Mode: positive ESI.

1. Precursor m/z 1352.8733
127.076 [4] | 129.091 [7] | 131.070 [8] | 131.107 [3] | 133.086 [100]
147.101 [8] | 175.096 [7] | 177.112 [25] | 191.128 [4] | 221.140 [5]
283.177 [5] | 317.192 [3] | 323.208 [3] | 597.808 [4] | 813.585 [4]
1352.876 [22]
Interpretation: Small ions: 147.101 C7H15O3+, 131.070 C6H11O3+, 129.091 C7H13O2+. No confident formula. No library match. RT = 7.3 min

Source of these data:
Species: Escherichia coli
Instrument: Orbitrap ID-X
This injection: method: Orbitrap ID-X LC-MS/MS; extract: XAD resin
Data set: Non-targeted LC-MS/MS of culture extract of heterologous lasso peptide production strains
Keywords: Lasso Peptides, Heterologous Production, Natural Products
